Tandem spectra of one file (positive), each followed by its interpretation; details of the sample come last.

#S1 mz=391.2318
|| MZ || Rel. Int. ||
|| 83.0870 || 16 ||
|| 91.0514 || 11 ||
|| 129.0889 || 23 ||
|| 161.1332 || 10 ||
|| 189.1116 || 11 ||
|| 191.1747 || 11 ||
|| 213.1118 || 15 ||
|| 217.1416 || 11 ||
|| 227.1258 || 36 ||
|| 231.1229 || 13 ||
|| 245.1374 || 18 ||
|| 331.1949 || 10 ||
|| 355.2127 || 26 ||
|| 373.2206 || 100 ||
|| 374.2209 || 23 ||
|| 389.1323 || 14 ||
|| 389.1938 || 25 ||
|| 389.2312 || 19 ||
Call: Precursor loses H2O to 373.2206. Formula: undetermined. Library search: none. Retention 3.9 min.

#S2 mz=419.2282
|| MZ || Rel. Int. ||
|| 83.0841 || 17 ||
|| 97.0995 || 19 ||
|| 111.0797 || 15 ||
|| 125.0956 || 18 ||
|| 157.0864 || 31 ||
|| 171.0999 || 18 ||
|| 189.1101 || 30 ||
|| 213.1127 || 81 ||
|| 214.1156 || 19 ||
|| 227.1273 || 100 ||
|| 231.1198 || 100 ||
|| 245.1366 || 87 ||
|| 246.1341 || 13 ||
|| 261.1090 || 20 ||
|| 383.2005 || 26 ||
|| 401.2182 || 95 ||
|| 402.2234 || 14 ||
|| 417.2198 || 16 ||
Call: Best ion formula, uncertain: C20H35O9+. Retention 4.1 min.
Peaks:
m/z 401.2182 C20H33O8+ (loss of H2O)
m/z 245.1366 C12H21O5+
m/z 227.1273 C12H19O4+
m/z 213.1127 C11H17O4+
m/z 157.0864 C8H13O3+
m/z 125.0956 C8H13O+
m/z 111.0797 C7H11O+

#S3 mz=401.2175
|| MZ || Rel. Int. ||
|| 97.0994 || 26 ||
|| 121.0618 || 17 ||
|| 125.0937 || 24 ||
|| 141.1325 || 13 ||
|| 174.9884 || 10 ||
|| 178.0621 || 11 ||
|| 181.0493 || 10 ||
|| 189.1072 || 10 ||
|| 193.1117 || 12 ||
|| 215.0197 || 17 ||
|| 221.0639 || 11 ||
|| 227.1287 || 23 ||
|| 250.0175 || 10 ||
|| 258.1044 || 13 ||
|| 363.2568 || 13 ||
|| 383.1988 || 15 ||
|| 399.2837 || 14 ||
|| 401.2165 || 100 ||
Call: Best ion formula, uncertain: C20H33O8+. Another ion of the same compound would help confirm this. Retention 4.1 min.

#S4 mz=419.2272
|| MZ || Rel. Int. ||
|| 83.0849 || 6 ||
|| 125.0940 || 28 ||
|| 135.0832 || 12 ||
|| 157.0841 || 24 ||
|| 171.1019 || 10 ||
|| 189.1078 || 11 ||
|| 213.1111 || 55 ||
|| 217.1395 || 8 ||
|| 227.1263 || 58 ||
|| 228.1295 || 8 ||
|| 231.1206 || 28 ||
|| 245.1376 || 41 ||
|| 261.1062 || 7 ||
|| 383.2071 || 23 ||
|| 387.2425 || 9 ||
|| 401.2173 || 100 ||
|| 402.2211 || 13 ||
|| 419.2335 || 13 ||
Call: Best ion formula, uncertain: C20H35O9+. Retention 4.1 min.
Peaks:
m/z 401.2173 C20H33O8+ (loss of H2O)
m/z 383.2071 C20H31O7+ (loss of 2 H2O)
m/z 245.1376 C12H21O5+
m/z 227.1263 C12H19O4+
m/z 213.1111 C11H17O4+
m/z 171.1019 C9H15O3+
m/z 83.0849 C6H11+

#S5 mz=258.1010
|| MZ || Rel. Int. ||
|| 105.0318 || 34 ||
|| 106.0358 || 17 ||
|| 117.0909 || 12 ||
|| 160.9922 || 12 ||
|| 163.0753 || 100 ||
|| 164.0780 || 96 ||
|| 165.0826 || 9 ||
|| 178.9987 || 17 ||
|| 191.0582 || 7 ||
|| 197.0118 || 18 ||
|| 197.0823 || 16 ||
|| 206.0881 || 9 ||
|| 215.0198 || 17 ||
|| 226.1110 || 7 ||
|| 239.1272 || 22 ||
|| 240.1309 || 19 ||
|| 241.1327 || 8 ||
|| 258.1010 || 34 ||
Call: Formula: undetermined. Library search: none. Retention 4.1 min.

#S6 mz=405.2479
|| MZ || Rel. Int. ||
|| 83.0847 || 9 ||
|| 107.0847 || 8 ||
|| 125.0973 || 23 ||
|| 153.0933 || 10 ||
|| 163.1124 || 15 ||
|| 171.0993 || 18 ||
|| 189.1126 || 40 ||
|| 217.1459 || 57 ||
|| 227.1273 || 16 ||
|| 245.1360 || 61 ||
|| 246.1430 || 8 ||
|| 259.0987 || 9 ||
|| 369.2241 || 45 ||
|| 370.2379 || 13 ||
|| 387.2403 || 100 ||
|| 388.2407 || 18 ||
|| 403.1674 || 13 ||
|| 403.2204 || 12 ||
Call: Small ions: 163.1124 C11H15O+, 107.0847 C8H11+, 83.0847 C6H11+. Formula candidates: C21H33N4O4+ 0.16. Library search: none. Retention 4.1 min.

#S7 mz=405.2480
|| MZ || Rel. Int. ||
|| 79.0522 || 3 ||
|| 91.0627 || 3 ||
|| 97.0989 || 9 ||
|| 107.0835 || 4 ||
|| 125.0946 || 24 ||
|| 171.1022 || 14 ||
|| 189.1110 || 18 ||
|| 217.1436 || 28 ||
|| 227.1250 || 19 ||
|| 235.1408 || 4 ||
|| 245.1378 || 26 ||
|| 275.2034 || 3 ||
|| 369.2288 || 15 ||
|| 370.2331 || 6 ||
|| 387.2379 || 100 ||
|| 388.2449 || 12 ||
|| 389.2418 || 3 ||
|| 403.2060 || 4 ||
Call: Best ion formula, uncertain: C20H37O8+. Retention 4.2 min.
Peaks:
m/z 387.2379 C20H35O7+ (loss of H2O)
m/z 369.2288 C20H33O6+ (loss of 2 H2O)
m/z 245.1378 C12H21O5+
m/z 217.1436 C11H21O4+
m/z 189.1110 C9H17O4+
m/z 171.1022 C9H15O3+

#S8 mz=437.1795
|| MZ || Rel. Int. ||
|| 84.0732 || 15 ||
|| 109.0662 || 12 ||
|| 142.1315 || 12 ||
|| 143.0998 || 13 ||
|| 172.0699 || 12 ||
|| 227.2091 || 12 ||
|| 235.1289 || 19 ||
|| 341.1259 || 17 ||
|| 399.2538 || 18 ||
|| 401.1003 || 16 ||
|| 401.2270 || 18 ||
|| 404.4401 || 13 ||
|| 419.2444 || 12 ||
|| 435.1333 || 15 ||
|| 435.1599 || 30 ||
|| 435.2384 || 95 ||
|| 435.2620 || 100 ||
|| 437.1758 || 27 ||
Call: Best ion formula, uncertain: C20H30NaO9+. A better scan would help confirm this. Much of the strong signal is not assigned to this ion. Retention 4.2 min.

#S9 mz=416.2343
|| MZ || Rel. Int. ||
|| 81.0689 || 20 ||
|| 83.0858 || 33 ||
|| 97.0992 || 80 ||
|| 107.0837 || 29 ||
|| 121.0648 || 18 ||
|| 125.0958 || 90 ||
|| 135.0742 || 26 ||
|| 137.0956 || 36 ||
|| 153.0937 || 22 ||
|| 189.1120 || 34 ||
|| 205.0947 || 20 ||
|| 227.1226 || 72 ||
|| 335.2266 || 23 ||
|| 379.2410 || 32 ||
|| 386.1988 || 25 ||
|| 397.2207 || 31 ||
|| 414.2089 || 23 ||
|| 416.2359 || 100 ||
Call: Small ions: 121.0648 C8H9O+, 83.0858 C6H11+, 81.0689 C6H9+. Formula: undetermined. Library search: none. Retention 4.3 min.

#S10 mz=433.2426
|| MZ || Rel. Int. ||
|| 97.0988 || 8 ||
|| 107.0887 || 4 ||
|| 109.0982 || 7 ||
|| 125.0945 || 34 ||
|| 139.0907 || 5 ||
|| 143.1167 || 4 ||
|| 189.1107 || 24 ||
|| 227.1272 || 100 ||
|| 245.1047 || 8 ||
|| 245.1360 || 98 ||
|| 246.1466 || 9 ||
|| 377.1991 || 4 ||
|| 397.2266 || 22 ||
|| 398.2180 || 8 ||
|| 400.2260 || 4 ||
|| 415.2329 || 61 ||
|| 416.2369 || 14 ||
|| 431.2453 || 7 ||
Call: Best ion formula, uncertain: C21H37O9+. Retention 4.3 min.
Peaks:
m/z 415.2329 C21H35O8+ (loss of H2O)
m/z 227.1272 C12H19O4+
m/z 189.1107 C9H17O4+

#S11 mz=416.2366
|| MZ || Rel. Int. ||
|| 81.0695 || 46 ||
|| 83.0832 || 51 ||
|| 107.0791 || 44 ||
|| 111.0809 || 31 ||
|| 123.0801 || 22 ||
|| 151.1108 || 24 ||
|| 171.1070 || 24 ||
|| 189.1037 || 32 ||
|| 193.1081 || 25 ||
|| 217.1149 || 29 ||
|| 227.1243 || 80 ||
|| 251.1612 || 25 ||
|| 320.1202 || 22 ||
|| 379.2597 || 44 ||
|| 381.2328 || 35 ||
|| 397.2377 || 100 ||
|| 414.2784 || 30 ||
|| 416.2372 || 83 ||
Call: Small ions: 111.0809 C7H11O+, 81.0695 C6H9+. Formula: undetermined. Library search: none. Retention 4.3 min.

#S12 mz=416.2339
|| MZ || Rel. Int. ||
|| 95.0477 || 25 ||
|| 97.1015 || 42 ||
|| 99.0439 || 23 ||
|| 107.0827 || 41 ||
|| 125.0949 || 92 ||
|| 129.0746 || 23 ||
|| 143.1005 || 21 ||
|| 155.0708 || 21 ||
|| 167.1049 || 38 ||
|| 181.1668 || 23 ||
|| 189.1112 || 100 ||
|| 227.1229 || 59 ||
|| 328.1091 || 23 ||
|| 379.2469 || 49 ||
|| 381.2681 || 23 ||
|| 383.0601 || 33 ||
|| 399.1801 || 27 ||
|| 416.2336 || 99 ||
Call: Small ions: 155.0708 C8H11O3+, 97.1015 C7H13+. Formula: undetermined. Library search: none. Retention 4.3 min.

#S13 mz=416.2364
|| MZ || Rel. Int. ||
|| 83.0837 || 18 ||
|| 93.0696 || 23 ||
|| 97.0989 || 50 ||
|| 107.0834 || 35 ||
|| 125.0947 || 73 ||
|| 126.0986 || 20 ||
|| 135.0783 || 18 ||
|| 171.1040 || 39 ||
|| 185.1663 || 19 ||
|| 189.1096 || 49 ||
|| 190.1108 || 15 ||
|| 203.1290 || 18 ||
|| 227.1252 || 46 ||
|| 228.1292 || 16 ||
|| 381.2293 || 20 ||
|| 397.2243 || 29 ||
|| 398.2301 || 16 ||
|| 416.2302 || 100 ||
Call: Small ions: 93.0696 C7H9+. Formula: undetermined. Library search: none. Retention 4.3 min.

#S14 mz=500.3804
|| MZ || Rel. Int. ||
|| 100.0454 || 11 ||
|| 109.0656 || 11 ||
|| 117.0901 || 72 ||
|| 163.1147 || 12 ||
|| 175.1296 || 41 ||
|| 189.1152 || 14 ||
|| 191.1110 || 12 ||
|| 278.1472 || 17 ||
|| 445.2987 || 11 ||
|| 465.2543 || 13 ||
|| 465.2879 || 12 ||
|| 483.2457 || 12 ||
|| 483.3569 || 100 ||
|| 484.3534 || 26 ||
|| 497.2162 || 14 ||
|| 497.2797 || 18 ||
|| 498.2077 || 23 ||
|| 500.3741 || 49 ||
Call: Ion formula C24H54NO9+; adduct and structure open. A better scan would help confirm this. Retention 4.4 min.

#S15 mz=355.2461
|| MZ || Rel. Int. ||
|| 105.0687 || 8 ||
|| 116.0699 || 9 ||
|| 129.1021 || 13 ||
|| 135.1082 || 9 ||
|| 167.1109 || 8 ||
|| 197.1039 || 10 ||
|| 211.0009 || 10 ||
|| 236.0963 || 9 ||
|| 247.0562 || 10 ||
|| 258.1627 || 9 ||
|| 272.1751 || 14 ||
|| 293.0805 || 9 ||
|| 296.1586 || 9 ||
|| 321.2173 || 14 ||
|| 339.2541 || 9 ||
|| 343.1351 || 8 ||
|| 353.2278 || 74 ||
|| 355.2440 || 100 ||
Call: Small ions: 116.0699 C5H10NO2+. Formula: undetermined. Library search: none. Retention 4.4 min.

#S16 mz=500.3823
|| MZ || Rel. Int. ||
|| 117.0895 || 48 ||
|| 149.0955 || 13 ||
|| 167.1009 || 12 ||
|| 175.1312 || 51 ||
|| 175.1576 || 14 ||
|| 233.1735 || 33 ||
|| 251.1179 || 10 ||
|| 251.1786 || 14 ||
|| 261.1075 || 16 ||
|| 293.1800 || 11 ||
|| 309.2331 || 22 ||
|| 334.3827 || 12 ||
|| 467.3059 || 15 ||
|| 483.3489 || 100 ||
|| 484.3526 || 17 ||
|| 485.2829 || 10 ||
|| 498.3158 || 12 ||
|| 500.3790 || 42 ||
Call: Best ion formula, uncertain: C24H54NO9+. A better scan would help confirm this. Retention 4.4 min.

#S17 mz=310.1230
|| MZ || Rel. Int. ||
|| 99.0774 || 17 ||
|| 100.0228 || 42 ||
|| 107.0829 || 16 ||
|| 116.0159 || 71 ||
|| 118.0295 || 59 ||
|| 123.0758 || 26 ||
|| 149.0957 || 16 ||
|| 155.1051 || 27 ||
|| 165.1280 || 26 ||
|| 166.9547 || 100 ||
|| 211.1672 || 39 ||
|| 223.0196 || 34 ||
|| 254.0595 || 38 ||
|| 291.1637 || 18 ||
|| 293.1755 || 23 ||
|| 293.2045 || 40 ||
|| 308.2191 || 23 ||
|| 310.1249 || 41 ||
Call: Precursor loses C4H8 to 254.0595. Small ions: 165.1280 C11H17O+. Formula: undetermined. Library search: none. Retention 4.5 min.

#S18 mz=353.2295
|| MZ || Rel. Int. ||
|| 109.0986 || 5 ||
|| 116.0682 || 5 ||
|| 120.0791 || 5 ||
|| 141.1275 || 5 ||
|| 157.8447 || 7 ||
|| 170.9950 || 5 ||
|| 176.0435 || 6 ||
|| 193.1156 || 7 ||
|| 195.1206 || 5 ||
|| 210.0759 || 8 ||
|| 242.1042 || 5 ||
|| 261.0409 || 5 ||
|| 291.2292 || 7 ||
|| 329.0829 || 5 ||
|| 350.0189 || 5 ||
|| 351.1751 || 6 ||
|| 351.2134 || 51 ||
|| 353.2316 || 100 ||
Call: Small ions: 141.1275 C9H17O+. Formula: undetermined. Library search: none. Retention 4.5 min.

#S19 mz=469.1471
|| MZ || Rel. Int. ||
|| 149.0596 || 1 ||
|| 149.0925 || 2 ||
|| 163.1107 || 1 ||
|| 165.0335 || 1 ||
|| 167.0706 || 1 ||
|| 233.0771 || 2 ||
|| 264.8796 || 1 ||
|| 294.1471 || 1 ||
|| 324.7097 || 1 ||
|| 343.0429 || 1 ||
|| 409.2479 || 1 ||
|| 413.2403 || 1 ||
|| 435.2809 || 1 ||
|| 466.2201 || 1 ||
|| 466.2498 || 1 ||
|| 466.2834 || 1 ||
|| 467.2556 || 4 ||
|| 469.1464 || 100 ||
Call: Formula: undetermined. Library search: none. Retention 4.6 min.

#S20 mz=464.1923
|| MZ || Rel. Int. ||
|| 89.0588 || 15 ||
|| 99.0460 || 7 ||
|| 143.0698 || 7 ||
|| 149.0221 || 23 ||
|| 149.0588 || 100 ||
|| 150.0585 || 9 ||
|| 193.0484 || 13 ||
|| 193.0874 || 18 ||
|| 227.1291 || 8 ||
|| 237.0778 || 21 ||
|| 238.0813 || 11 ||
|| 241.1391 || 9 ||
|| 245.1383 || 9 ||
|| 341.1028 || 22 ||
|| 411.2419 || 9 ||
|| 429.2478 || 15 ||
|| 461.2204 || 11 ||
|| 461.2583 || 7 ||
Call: Small ions: 89.0588 C4H9O2+. Formula: undetermined. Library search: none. Retention 4.6 min.

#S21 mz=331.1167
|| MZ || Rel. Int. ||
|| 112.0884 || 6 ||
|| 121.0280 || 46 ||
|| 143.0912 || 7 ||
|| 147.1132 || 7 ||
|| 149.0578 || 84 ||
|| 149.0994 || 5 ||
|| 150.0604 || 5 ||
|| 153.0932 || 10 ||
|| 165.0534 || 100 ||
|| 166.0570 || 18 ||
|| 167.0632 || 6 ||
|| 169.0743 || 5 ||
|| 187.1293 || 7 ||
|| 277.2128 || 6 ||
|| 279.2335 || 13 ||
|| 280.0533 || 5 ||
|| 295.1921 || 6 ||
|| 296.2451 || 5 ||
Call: Ion C18H19O6+, likely [M+H]+ of C18H18O6; structure open. Retention 4.6 min.
Peaks:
m/z 165.0534 C9H9O3+
m/z 121.0280 C7H5O2+

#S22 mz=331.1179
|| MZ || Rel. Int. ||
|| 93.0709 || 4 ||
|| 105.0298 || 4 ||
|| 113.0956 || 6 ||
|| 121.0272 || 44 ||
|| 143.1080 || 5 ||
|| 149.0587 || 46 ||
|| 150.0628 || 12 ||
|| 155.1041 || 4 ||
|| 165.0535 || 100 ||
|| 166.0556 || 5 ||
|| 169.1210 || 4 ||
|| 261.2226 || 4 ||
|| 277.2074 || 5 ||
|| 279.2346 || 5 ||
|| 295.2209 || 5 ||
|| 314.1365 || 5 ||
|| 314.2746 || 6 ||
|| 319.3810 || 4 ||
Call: Ion C18H19O6+, likely [M+H]+ of C18H18O6; structure open. Likely class: Benzene and substituted derivatives. A better scan would help confirm this. Retention 4.6 min.
Peaks:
m/z 165.0535 C9H9O3+
m/z 149.0587 C9H9O2+
m/z 121.0272 C7H5O2+
m/z 113.0956 C7H13O+
Chance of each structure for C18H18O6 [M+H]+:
O=C(OCCOCCOC(=O)c1ccc(O)cc1)c1ccccc1 (in silico), p=0.14
O=C(OCCOCCOC(=O)c1ccccc1O)c1ccccc1 (in silico), p=0.05
something else, p=0.81

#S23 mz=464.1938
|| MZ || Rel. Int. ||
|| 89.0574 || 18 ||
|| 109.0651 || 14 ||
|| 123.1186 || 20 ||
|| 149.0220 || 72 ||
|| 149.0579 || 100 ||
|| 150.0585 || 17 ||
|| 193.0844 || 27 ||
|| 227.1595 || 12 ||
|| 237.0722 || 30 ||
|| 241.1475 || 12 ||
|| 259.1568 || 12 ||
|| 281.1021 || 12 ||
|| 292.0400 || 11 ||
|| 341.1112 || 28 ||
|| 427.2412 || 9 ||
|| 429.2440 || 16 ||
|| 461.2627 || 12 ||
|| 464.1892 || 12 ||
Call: Small ions: 109.0651 C7H9O+. Formula: undetermined. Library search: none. Retention 4.6 min.

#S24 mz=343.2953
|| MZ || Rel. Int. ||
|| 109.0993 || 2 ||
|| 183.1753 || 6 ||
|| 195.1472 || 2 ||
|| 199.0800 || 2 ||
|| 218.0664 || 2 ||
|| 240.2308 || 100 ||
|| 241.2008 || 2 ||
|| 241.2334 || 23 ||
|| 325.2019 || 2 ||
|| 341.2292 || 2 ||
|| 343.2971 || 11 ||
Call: Ion formula C19H39N2O3+; adduct and structure open. A better scan would help confirm this. Retention 4.6 min.
Peaks:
m/z 343.2971 C19H39N2O3+ precursor
m/z 240.2308 C15H30NO+

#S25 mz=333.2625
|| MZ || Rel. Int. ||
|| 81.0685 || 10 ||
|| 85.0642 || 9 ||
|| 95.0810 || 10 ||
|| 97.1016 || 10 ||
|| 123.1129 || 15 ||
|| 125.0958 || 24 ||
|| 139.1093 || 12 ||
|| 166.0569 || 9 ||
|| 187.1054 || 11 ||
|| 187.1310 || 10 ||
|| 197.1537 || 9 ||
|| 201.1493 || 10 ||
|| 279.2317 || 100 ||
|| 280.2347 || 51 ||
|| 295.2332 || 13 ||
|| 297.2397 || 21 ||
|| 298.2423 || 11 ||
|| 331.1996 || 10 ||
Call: Ion formula C18H37O5+; adduct and structure open. Retention 4.7 min.

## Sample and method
Organism or sample type: Homo sapiens
Acquired on: maXis
Study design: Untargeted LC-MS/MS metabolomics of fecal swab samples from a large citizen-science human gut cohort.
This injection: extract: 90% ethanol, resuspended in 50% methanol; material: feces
Project: AmericanGut3K dataset
